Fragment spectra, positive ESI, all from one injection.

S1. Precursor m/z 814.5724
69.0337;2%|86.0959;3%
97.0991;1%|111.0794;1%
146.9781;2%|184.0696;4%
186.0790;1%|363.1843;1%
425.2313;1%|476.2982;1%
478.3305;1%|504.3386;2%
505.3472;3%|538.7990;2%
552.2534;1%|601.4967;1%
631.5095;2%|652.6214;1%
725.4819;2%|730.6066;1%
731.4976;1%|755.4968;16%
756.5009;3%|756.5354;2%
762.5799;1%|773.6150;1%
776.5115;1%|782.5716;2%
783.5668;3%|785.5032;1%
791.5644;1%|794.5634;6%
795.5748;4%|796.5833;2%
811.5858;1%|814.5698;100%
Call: Likely the lipid PC O-38:6 (C46H82NO7P, [M+Na]+). RT = 854 s

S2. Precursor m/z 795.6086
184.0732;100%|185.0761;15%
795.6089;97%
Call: Likely the lipid PC O-38:5 (C46H84NO7P, [M+H]+). What was isolated is the M+1 isotope of that ion. RT = 859 s

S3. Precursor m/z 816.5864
57.0713;1%|86.0965;4% = C5H12N+
97.1020;1%|146.9815;2% = C2H5NaO4P+
611.5397;1% = C41H71O3+|633.5223;2%
757.5142;18% = C43H75NaO7P+ (C3H9N lost)|758.5145;2%
782.5619;3%|816.5867;100% = C46H84NNaO7P+ (precursor)
Call: Ion C46H84NNaO7P+, likely [M+Na]+ of C46H84NO7P; structure open. RT = 860 s

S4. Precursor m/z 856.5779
86.0965;3% = C5H12N+|146.9820;2% = C2H5NaO4P+
673.5168;6%|674.5164;1%
782.5641;1%|783.5693;1%
797.5085;12% = C45H75NaO8P+ (C3H9N lost)|798.5118;2%
856.5829;100% = C48H84NNaO8P+ (precursor)
Call: Ion C48H84NNaO8P+, likely [M+Na]+ of C48H84NO8P; structure open. Likely class: Glycerophospholipids. RT = 861 s

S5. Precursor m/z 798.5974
67.0531;6% = C5H7+|184.0734;100% = C5H15NO4P+
185.0753;5%|689.4418;4%
798.5967;95% = C45H85NO8P+ (precursor)
Call: The ion is C45H85NO8P+. This scan alone may not settle the call. RT = 869 s

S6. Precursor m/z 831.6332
86.0960;6% = C5H12N+|185.0774;1%
518.2325;1%|648.5668;8%
649.5127;3%|649.5676;1%
660.4395;1%|693.4734;1%
772.5618;12% = C44H80NNaO6P+ (C3H9N lost)|773.5093;4%
773.5530;3% = C43H79N2NaO6P+ (C4H10 lost)|775.5247;1%
786.6077;1% = C46H86NNaO5P+ (CH3NO lost)|804.5342;1%
808.5862;1%|831.6324;100% = C47H89N2NaO6P+ (precursor)
Call: Likely the lipid SM 42:4;O2 (C47H89N2O6P, [M+Na]+). RT = 881 s

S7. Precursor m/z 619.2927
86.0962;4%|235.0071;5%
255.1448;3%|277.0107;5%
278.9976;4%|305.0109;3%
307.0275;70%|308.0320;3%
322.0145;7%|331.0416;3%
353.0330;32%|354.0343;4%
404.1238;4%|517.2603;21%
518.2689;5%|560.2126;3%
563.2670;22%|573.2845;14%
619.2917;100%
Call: Mass differences fit CH2O2 to 573.2845. Small ions: 86.0962 C5H12N+. Formula: undetermined. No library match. RT = 883 s

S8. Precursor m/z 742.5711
43.0540;1% = C3H7+|57.0330;1% = C3H5O+
57.0701;2% = C4H9+|71.0859;1% = C5H11+
86.0956;5% = C5H12N+|97.1013;1% = C7H13+
146.9817;2%|184.0704;2%
537.5247;4% = C35H69O3+|559.5068;1% = C37H67O3+
683.4988;21% = C39H72O7P+ (C3H9N lost)|684.5028;2%
742.5714;100% = C42H81NO7P+ (precursor)
Call: Ion C42H81NO7P+, likely [M+H]+ of C42H80NO7P; structure open. This scan alone may not settle the call. RT = 886 s

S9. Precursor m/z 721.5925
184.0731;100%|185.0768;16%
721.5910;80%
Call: Likely the lipid PC O-32:0 (C40H82NO7P, [M+H]+). What was isolated is the M+1 isotope of that ion. RT = 888 s

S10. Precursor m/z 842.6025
86.0966;4% = C5H12N+|88.1108;1%
146.9805;1% = C2H5NaO4P+|638.7975;1%
659.5513;2%|775.5200;1%
781.6193;3%|782.6228;2%
782.6575;1%|783.5303;22% = C45H77NaO7P+ (C3H9N lost)
784.5341;3%|834.5881;1%
835.5963;1%|836.6028;1%
842.6018;100% = C48H86NNaO7P+ (precursor)
Call: Likely the lipid PC O-40:6 (C48H86NO7P, [M+Na]+). RT = 901 s

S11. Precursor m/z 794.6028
71.0850;2% = C5H11+|85.0995;1%
86.0972;1% = C5H12N+|146.9783;1%
184.0722;7%|319.2600;1% = C19H36NaO2+
416.8574;1%|611.5462;2%
723.5309;1%|735.5308;20% = C41H77NaO7P+ (C3H9N lost)
736.5283;4%|780.5540;2%
781.6074;1%|782.5551;2%
783.5560;1%|794.6026;100% = C44H86NNaO7P+ (precursor)
Call: Ion C44H86NNaO7P+, likely [M+Na]+ of C44H86NO7P; structure open. RT = 915 s

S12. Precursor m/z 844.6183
86.0953;6% = C5H12N+|124.9991;3%
146.9797;1%|226.9449;1%
293.0079;1%|528.8539;1%
594.8681;1%|661.5621;3%
662.1503;1%|702.3028;1%
727.5197;1%|776.5316;2%
781.5483;1%|785.5408;12% = C45H79NaO7P+ (C3H9N lost)
786.5470;3%|786.5893;2%
786.9428;1%|787.1774;1%
787.6934;2%|795.6169;1%
801.5283;1%|807.6236;1% = C48H88O7P+ (NNa lost)
810.5835;1%|821.0724;2%
822.0714;1%|822.1272;1%
822.5667;1%|833.6419;4%
834.6570;4%|835.6721;1%
841.1044;1%|844.6163;100% = C48H88NNaO7P+ (precursor)
Call: Likely the lipid PC O-40:5 (C48H88NO7P, [M+Na]+). RT = 927 s

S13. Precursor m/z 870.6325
56.0567;1%|71.0827;1%
86.0945;4%|146.9787;2%
175.1511;1%|184.0717;1%
283.0182;1%|409.3326;1%
665.5790;1%|687.5610;3%
751.1951;1%|802.5230;1%
810.5903;1%|811.4155;1%
811.5561;15% = C47H81NaO7P+ (C3H9N lost)|812.5623;2%
861.5699;1%|862.6484;1%
863.6187;1%|870.6298;100% = C50H90NNaO7P+ (precursor)
Call: Likely the lipid PC O-42:6 (C50H90NO7P, [M+Na]+). This scan alone may not settle the call. RT = 933 s

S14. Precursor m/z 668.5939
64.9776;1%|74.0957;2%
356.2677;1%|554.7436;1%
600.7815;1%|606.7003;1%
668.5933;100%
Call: Reads as inorganic or metal-containing ion. RT = 939 s

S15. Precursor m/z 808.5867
56.0478;1%|86.0950;3%
146.9815;5% = C2H5NaO4P+|184.0708;5%
199.1476;1% = C15H19+|305.9712;1%
326.2670;1%|362.2799;2%
388.2858;1%|523.4614;1%
524.3132;1%|562.3751;1%
625.5101;10%|625.5601;6%
626.5147;1%|670.5547;1%
736.5635;2%|737.5540;1%
748.5493;3%|749.5087;8% = C41H75NaO8P+ (C3H9N lost)
749.5604;3%|749.8942;1%
750.1378;1%|750.5079;2%
750.5920;1%|760.2875;1%
775.5757;1%|776.4333;1%
777.8350;1%|780.5474;2% = C42H80NNaO8P+ (C2H4 lost)
781.5446;1%|795.6312;8%
796.6342;2%|808.5829;100% = C44H84NNaO8P+ (precursor)
Call: Likely the lipid PC 36:2 (C44H84NO8P, [M+Na]+). Another ion of the same compound would help confirm this. RT = 939 s

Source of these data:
Source: Homo sapiens
MS platform: 6545 Q-TOF LC/MS
Method: reversed-phase LC
Dose: 5 uL injection
Study: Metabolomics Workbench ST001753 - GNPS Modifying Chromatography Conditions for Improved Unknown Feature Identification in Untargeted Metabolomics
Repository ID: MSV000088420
